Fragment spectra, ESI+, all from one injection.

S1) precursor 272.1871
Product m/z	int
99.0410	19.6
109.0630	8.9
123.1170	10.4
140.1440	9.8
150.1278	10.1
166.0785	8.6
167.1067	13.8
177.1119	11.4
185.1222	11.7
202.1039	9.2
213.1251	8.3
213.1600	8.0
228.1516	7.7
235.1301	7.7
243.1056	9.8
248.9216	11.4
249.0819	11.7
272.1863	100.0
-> Losses from the precursor: C5H8O4 to 140.1440. Low-mass fragments fit 140.1440 C9H18N+. Elutes at 2.3 min.

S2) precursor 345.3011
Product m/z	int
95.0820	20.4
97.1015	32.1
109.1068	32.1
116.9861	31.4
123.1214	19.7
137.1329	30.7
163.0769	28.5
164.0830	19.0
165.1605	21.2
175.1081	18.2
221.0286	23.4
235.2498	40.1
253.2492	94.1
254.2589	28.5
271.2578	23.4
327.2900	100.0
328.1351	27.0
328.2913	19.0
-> Tentatively the lipid MG 17:0 (C20H40O4, [M+H]+). Some main peaks are unassigned, so the spectrum may be mixed. Elutes at 7.4 min.

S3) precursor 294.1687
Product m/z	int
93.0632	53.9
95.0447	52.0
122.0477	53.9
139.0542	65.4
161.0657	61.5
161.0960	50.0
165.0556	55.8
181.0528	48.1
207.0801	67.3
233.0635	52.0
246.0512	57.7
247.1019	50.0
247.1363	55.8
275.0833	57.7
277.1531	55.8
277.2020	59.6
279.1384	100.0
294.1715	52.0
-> Ion formula probably C14H25NNaO4+. Another ion of the same compound would help confirm this. Some main peaks are unassigned, so the spectrum may be mixed. Elutes at 2.9 min.

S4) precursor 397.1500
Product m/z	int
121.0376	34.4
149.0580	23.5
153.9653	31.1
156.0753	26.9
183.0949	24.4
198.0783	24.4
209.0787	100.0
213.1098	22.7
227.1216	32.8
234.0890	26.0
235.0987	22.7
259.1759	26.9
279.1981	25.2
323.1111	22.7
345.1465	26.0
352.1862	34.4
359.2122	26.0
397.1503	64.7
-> Losses from the precursor: C6H10O5 to 235.0987. Elutes at 2.3 min.

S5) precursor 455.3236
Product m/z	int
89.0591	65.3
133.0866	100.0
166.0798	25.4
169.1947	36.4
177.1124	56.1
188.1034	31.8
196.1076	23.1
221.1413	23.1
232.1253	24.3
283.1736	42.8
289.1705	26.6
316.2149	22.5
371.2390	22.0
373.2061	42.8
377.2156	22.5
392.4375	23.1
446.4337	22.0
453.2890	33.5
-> Low-mass fragments fit 169.1947 C12H25+, 89.0591 C4H9O2+. Elutes at 6.5 min.

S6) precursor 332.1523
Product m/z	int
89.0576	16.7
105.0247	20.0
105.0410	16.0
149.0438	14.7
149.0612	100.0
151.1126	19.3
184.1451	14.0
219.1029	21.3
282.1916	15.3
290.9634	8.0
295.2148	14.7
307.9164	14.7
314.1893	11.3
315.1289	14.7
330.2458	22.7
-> Candidate ion formulas, none certain: C15H26NO5S+ (score 0.15, explains 59%). Losses from the precursor: NH3 to 315.1289. Elutes at 9.8 min.

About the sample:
Organism: Homo sapiens
Instrument: maXis
Study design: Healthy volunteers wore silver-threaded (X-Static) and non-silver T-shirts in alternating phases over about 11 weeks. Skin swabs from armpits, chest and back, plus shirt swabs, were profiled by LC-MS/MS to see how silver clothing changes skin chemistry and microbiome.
Run details: time: Week 11; clinical group: healthy; method: reverse phase C18, positive ESI, Maxis Impact II; material: skin swab, upper back
Data set: Lululemon clothes study
Tags: clothes, beauty
Accession: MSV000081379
